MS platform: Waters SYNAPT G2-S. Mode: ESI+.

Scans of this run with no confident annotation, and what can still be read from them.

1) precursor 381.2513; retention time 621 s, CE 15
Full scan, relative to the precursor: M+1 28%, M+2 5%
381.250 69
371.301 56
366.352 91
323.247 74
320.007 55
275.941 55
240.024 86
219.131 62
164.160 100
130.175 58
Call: The ion is C19H38KN2O3+. This ion alone may not settle the call. Some main peaks are unassigned, so the spectrum may be mixed.

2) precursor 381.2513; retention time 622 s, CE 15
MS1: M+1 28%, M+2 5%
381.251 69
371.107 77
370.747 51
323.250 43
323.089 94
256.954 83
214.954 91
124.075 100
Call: The ion is C19H38KN2O3+. This ion alone may not settle the call. Some main peaks are unassigned, so the spectrum may be mixed.

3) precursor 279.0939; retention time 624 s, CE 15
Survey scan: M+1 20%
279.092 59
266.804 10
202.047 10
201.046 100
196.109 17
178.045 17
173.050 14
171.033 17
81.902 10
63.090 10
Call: [M+H]+ of C18H15OP; best candidate, uncertain: Triphenylphosphine oxide, O=P(c1ccccc1)(c1ccccc1)c1ccccc1.
Ranked candidates for C18H15OP [M+H]+: Triphenylphosphine oxide, O=P(c1ccccc1)(c1ccccc1)c1ccccc1, p=0.58; something else, p=0.42
Annotated peaks: 201.046 = C12H10OP+ loss of C6H6; 279.092 = C18H16OP+ precursor

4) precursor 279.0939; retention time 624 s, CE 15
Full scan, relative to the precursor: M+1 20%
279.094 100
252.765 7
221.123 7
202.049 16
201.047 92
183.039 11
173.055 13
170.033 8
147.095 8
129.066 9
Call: Best structure, with high confidence: Triphenylphosphine oxide, O=P(c1ccccc1)(c1ccccc1)c1ccccc1 (C18H15OP, [M+H]+). This scan alone may not settle the call.
Ranked candidates for C18H15OP [M+H]+: Triphenylphosphine oxide, O=P(c1ccccc1)(c1ccccc1)c1ccccc1, p=0.93; something else, p=0.07
Annotated peaks: 201.047 = C12H10OP+ (piece *P(=O)(c1ccccc1)c1ccccc1); 279.094 = C18H16OP+ precursor

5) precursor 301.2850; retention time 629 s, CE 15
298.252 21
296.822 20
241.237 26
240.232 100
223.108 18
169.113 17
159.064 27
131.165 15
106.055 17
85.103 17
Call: Ion formula probably C17H37N2O2+. Some main peaks are unassigned, so the spectrum may be mixed.

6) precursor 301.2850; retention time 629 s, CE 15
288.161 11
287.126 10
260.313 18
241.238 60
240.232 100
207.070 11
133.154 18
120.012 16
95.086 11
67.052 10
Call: Ion formula probably C17H37N2O2+.
Ranked candidates: lauramidopropyl dimethylamine oxide, CCCCCCCCCCCC(=O)NCCC[N+](C)(C)[O-] as [M+H]+, p=0.38; 3-(dodecanoylamino)propyl-hydroxy-dimethylazanium, CCCCCCCCCCCC(=O)NCCC[N+](C)(C)O as [M]+, p=0.06; N-[3-(2-hydroxyethylamino)propyl]dodecanamide, CCCCCCCCCCCC(=O)NCCCNCCO as [M+H]+, p=0.03; something else, p=0.53
Annotated peaks: 67.052 = C5H7+; 95.086 = C7H11+; 240.232 = C15H30NO+ loss of C2H7NO

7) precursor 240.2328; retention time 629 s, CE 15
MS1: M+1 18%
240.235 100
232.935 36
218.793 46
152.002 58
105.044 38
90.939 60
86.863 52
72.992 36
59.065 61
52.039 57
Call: No formula scored well. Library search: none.

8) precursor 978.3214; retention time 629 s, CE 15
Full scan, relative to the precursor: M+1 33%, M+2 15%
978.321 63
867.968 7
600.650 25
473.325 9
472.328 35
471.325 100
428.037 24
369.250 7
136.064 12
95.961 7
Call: [M+H]+ of C35H62N7O17P3S; probably myristoylCoA, CCCCCCCCCCCCCC(=O)SCCNC(=O)CCNC(=O)C(O)C(C)(C)COP(=O)(O)OP(=O)(O)OCC1OC(n2cnc3c(N)ncnc32)C(O)C1OP(=O)(O)O or a near isomer. Class: Fatty Acyls.
Ranked candidates for C35H62N7O17P3S [M+H]+: myristoylCoA, CCCCCCCCCCCCCC(=O)SCCNC(=O)CCNC(=O)C(O)C(C)(C)COP(=O)(O)OP(=O)(O)OCC1OC(n2cnc3c(N)ncnc32)C(O)C1OP(=O)(O)O, p=0.16; 12-methyltridecanoyl-CoA, CC(C)CCCCCCCCCCC(=O)SCCNC(=O)CCNC(=O)C(O)C(C)(C)COP(=O)(O)OP(=O)(O)OCC1OC(n2cnc3c(N)ncnc32)C(O)C1OP(=O)(O)O, p=0.05; CCCC(C)CCCCCCCCC(=O)SCCNC(=O)CCNC(=O)C(O)C(C)(C)COP(=O)(O)OP(=O)(O)OCC1OC(n2cnc3c(N)ncnc32)C(O)C1OP(=O)(O)O, p=0.04; CCCCCCCCCC(C)CCC(=O)SCCNC(=O)CCNC(=O)C(O)C(C)(C)COP(=O)(O)OP(=O)(O)OCC1OC(n2cnc3c(N)ncnc32)C(O)C1OP(=O)(O)O, p=0.04; CCCCCCCCC(C)CCCC(=O)SCCNC(=O)CCNC(=O)C(O)C(C)(C)COP(=O)(O)OP(=O)(O)OCC1OC(n2cnc3c(N)ncnc32)C(O)C1OP(=O)(O)O, p=0.03; something else, p=0.68

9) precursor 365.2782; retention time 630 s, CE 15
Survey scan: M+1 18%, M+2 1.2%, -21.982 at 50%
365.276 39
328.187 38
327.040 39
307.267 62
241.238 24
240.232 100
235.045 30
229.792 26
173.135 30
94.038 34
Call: Ion formula probably C19H38N2NaO3+. This scan alone may not settle the call. Some main peaks are unassigned, so the spectrum may be mixed.

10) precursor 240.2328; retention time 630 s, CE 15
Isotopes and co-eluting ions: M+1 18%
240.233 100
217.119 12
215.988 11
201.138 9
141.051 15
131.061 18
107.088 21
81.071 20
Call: Ion formula probably C15H30NO+. This scan alone may not settle the call.

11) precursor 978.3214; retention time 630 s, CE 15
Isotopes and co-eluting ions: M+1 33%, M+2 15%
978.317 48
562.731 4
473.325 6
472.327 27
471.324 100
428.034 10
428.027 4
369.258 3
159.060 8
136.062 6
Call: Ion C35H63N7O17P3S+, likely [M+H]+ of C35H62N7O17P3S; structure open.
Ranked candidates for C35H62N7O17P3S [M+H]+: myristoylCoA, CCCCCCCCCCCCCC(=O)SCCNC(=O)CCNC(=O)C(O)C(C)(C)COP(=O)(O)OP(=O)(O)OCC1OC(n2cnc3c(N)ncnc32)C(O)C1OP(=O)(O)O, p=0.08; 12-methyltridecanoyl-CoA, CC(C)CCCCCCCCCCC(=O)SCCNC(=O)CCNC(=O)C(O)C(C)(C)COP(=O)(O)OP(=O)(O)OCC1OC(n2cnc3c(N)ncnc32)C(O)C1OP(=O)(O)O, p=0.03; something else, p=0.89
Annotated peaks: 159.060 = C6H11N2OS+; 978.317 = C35H63N7O17P3S+ precursor

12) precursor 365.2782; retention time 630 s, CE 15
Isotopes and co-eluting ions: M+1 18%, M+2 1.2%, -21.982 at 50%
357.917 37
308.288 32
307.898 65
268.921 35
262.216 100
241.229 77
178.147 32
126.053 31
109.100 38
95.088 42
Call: [M+Na]+ of C19H38N2O3: Lauramidopropyl betaine, CCCCCCCCCCCC(=O)NCCC[N+](C)(C)CC(=O)[O-], or an isomer much like it. This scan alone may not settle the call.
Ranked candidates for C19H38N2O3 [M+Na]+: Lauramidopropyl betaine, CCCCCCCCCCCC(=O)NCCC[N+](C)(C)CC(=O)[O-], p=0.93; something else, p=0.07
Annotated peaks: 109.100 = C8H13+; 241.229 = C14H29N2O+; 262.216 = C17H28NO+

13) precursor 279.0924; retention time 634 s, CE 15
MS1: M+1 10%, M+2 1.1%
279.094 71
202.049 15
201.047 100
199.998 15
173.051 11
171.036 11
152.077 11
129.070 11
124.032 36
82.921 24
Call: [M+H]+ of C18H15OP; best candidate, uncertain: Triphenylphosphine oxide, O=P(c1ccccc1)(c1ccccc1)c1ccccc1.

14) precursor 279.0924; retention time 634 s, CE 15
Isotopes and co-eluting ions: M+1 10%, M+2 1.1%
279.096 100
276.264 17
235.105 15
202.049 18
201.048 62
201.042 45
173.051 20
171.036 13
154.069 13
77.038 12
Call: [M+H]+ of C18H15OP; best candidate, uncertain: Triphenylphosphine oxide, O=P(c1ccccc1)(c1ccccc1)c1ccccc1.

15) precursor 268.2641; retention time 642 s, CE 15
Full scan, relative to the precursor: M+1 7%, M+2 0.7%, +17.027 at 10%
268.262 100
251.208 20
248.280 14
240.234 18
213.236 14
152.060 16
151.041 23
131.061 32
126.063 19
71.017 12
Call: Ion formula probably C17H34NO+. This scan alone may not settle the call. Some main peaks are unassigned, so the spectrum may be mixed.
